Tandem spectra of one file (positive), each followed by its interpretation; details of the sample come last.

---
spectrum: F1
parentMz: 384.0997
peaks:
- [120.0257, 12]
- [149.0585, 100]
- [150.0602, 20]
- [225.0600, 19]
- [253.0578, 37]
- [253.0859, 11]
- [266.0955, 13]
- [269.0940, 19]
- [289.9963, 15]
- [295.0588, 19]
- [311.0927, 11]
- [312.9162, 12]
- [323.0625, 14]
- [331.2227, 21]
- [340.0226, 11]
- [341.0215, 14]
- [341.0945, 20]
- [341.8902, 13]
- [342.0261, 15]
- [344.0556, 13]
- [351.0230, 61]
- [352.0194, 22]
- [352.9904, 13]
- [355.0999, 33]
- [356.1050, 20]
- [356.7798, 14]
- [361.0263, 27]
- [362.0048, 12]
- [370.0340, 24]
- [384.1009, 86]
Neutral losses: CO to 356.1050, HNCO to 341.0945. No formula scored well. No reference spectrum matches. tR 12 s.

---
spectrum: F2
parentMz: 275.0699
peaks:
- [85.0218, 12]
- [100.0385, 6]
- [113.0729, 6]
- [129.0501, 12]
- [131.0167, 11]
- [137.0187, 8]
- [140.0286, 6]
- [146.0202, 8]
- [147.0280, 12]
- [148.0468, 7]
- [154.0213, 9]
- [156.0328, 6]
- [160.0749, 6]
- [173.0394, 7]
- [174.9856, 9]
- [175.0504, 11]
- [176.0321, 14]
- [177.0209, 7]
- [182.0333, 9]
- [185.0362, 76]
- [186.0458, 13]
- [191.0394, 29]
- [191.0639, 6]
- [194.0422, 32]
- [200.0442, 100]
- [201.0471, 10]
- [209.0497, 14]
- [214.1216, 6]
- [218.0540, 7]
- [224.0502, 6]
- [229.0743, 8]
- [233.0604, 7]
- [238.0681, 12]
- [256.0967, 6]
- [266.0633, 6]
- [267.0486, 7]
Ranked ion formulas (unconfirmed): C10H15N2O5S+ (80% of fragment height). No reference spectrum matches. tR 15 s.

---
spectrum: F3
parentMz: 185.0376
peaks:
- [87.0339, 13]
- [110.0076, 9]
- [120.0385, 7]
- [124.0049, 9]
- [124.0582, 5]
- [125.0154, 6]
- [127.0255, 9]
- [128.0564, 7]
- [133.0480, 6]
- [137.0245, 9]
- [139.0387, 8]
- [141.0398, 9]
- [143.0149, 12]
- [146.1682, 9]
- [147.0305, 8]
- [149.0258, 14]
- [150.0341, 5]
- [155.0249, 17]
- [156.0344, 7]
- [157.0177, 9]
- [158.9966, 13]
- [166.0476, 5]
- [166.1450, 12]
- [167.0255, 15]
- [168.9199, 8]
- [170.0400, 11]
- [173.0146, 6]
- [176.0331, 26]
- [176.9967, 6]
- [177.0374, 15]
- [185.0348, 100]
Neutral losses: H2O to 167.0255, C2H4O2 to 125.0154. No formula scored well. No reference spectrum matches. tR 15 s.

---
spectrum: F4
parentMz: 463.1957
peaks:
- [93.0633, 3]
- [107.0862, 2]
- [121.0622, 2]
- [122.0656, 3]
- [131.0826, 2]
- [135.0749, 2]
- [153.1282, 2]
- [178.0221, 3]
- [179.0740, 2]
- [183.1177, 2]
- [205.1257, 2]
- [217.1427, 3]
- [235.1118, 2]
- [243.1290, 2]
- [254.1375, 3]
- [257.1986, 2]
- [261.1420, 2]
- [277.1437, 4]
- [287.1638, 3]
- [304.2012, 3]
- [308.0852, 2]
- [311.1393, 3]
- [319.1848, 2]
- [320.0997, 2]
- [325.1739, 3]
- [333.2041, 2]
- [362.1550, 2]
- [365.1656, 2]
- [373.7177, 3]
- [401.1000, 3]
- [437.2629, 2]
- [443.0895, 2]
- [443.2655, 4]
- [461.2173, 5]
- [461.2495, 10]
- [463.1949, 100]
Neutral losses: C6H8O6 to 287.1638. Small ions: 153.1282 C10H17O+, 107.0862 C8H11+. No formula scored well. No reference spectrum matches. tR 226 s.

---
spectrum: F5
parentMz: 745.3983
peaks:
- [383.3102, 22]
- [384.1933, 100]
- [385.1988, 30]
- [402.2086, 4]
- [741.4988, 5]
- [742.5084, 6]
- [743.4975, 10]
Tentative composition C48H54N2NaO4+. A better scan would help confirm this. tR 316 s.

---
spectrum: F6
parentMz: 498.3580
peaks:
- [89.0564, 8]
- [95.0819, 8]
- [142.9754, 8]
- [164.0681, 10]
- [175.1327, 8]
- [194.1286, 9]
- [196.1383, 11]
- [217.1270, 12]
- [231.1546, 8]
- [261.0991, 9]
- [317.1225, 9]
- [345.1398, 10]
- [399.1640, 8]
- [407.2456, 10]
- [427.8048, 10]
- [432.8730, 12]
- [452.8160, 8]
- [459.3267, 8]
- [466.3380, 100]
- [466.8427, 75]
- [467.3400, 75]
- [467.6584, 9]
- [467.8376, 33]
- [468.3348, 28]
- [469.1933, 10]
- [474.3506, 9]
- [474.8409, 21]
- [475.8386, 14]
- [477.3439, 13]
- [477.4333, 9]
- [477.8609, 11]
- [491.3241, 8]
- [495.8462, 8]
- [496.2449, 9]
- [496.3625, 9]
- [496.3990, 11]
Tentative composition C31H48NO4+. Much of the strong signal is not assigned to this ion. tR 367 s.

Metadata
Species: Homo sapiens
Acquired on: maXis
Sample: material: skin; clinical group: healthy
Project: DrugMetabolism
MassIVE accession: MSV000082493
